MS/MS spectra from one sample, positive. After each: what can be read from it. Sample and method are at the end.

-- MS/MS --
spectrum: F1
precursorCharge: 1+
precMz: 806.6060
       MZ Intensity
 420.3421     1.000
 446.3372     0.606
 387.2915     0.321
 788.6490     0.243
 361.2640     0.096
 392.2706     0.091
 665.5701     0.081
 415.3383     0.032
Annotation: Composition C47H85NO7P+; not identified further. A better scan would help confirm this. Observed at 1390 s.

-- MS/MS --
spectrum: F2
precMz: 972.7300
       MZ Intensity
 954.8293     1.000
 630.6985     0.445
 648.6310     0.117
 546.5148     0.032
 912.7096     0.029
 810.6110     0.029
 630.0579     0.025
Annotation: Ion formula probably C54H102NO13+. A better scan would help confirm this. Some main peaks are unassigned, so the spectrum may be mixed. Observed at 1382 s.

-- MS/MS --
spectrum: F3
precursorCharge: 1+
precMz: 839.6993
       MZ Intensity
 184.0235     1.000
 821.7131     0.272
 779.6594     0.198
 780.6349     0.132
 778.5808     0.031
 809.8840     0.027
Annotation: Ion formula probably C49H96N2O6P+. A better scan would help confirm this. Observed at 1402 s.

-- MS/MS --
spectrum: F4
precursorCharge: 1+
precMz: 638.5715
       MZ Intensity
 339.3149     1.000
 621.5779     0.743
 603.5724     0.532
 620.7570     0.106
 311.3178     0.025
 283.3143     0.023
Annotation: Likely inorganic or metal-containing ion. Observed at 1406 s.

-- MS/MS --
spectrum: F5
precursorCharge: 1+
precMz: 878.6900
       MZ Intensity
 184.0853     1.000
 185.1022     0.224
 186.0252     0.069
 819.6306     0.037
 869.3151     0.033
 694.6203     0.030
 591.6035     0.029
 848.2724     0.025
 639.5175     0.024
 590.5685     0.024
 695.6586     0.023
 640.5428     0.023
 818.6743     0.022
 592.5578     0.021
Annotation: Ion formula probably C52H95NO7P+. The selected precursor is its M+2 isotope peak. Observed at 1391 s.

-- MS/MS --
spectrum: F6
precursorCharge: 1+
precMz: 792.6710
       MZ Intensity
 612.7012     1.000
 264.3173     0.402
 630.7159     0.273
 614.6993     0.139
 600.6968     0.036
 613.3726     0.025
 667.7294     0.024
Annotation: Composition C48H90NO7+; not identified further. A better scan would help confirm this. Some main peaks are unassigned, so the spectrum may be mixed. Observed at 1412 s.

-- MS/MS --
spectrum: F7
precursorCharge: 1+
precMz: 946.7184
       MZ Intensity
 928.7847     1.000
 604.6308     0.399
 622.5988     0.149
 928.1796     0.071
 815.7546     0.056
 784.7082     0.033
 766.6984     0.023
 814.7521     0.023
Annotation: Composition C52H100NO13+; not identified further. A better scan would help confirm this. Some main peaks are unassigned, so the spectrum may be mixed. Observed at 1391 s.

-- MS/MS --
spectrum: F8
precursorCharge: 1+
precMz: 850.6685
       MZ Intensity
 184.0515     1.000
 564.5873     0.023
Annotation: Ion formula probably C50H93NO7P+. A better scan would help confirm this. Observed at 1377 s.

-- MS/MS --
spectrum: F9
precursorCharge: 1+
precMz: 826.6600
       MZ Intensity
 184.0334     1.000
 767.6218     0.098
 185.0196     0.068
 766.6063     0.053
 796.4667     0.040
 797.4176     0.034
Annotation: Ion formula probably C48H91NO7P+. The selected precursor is its M+2 isotope peak. Observed at 1386 s.

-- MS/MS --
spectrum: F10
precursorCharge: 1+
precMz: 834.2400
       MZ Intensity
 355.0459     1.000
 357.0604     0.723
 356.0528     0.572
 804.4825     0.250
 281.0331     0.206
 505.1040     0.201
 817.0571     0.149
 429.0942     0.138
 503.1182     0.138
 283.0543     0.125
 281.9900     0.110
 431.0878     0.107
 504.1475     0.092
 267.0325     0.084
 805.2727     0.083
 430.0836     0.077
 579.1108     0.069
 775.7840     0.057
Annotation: Likely siloxane background ion. A better scan would help confirm this. Observed at 1416 s.

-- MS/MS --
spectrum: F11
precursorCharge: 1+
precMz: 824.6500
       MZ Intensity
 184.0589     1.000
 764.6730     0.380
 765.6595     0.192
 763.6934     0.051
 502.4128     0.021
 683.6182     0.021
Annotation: Ion formula probably C48H91NO7P+. A better scan would help confirm this. Observed at 1380 s.

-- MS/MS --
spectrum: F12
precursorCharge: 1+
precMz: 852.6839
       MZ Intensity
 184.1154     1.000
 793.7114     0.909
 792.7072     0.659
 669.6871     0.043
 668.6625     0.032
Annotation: Ion formula probably C50H95NO7P+. A better scan would help confirm this. Observed at 1401 s.

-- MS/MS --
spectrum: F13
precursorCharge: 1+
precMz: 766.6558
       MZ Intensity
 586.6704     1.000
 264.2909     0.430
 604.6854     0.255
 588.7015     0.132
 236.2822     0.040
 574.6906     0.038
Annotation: Composition C46H88NO7+; not identified further. A better scan would help confirm this. Some main peaks are unassigned, so the spectrum may be mixed. Observed at 1417 s.

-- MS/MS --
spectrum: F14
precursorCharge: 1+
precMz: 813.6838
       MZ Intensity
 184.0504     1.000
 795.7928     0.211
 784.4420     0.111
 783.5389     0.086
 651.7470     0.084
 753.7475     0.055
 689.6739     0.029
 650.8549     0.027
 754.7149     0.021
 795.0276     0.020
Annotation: Likely the lipid SM 42:2;O2 (C47H93N2O6P, [M+H]+). A better scan would help confirm this. Observed at 1435 s.

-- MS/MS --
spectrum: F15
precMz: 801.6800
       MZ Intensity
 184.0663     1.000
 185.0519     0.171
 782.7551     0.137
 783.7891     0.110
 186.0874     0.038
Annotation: Ion formula probably C46H94N2O6P+. Another ion of the same compound would help confirm this. Observed at 1373 s.

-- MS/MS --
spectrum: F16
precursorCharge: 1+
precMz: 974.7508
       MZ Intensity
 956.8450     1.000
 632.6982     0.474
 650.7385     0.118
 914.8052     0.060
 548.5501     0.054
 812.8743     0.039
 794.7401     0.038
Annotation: Ion formula probably C54H104NO13+. A better scan would help confirm this. Some main peaks are unassigned, so the spectrum may be mixed. Observed at 1442 s.

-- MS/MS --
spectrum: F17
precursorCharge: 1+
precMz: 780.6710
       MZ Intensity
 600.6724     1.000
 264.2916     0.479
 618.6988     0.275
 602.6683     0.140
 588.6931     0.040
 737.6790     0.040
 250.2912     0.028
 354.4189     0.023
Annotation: Composition C47H90NO7+; not identified further. A better scan would help confirm this. Observed at 1443 s.

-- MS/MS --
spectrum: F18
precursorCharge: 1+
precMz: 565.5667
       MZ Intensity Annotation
 310.3111     1.000 C20H40NO+
 282.2797     0.965 C18H36NO+
 299.3063     0.317 C18H39N2O+
 327.3376     0.309 C20H43N2O+
 281.2958     0.219 C18H37N2+
 309.3270     0.217 C20H41N2+
Annotation: Likely N-[2-(hexadecanoylamino)ethyl]octadecanamide, CCCCCCCCCCCCCCCCCC(=O)NCCNC(=O)CCCCCCCCCCCCCCC or a close isomer (C36H72N2O2, [M+H]+). Class: Fatty Acyls. Observed at 1375 s.
Possible structures for C36H72N2O2 [M+H]+ (probability): N-[2-(hexadecanoylamino)ethyl]octadecanamide, CCCCCCCCCCCCCCCCCC(=O)NCCNC(=O)CCCCCCCCCCCCCCC, p=0.73; not listed, p=0.27

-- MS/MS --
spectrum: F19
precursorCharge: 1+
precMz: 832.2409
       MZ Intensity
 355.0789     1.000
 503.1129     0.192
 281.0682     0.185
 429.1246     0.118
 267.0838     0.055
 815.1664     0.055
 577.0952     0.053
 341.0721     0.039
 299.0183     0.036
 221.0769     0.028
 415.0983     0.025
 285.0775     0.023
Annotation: Likely siloxane background ion. A better scan would help confirm this. Observed at 1416 s.

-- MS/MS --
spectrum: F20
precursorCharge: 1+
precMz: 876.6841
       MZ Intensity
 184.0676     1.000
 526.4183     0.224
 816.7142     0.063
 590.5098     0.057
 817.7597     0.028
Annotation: Ion formula probably C52H95NO7P+. Some main peaks are unassigned, so the spectrum may be mixed. Observed at 1427 s.

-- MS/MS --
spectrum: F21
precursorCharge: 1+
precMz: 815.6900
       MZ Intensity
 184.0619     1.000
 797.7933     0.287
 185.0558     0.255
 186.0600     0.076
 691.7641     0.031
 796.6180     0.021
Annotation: Ion formula probably C47H94N2O6P+. The selected precursor is its M+2 isotope peak. Observed at 1383 s.

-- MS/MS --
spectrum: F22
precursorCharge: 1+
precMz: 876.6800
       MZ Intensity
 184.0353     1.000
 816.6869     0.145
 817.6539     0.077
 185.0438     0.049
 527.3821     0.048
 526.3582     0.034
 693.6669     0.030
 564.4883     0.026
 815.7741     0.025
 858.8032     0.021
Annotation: Ion formula probably C52H95NO7P+. A better scan would help confirm this. Observed at 1381 s.

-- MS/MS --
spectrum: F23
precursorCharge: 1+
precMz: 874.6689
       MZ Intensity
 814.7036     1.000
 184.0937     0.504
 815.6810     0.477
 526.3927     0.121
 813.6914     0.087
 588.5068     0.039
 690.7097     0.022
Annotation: Ion formula probably C52H93NO7P+. A better scan would help confirm this. Observed at 1378 s.

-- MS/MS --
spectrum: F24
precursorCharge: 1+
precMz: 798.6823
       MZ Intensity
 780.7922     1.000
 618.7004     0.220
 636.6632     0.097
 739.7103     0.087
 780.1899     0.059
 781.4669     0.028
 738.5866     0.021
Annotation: Composition C47H92NO8+; not identified further. A better scan would help confirm this. Some main peaks are unassigned, so the spectrum may be mixed. Observed at 1443 s.

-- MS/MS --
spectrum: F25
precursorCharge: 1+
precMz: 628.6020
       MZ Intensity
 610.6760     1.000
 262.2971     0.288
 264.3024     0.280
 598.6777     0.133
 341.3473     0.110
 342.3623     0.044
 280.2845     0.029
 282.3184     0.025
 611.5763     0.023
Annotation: Composition C42H78NO2+; not identified further. A better scan would help confirm this. Some main peaks are unassigned, so the spectrum may be mixed. Observed at 1424 s.

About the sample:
Organism: Homo sapiens
Instrument: LTQ Velos ETD
Preparation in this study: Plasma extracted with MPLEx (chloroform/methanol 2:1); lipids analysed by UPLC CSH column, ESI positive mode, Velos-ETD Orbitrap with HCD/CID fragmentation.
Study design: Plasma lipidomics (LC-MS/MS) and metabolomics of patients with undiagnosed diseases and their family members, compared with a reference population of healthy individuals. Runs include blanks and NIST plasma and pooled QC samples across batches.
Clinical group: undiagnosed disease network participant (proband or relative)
Material: blood plasma
Method: LC-MS/MS lipidomics, positive mode
Project: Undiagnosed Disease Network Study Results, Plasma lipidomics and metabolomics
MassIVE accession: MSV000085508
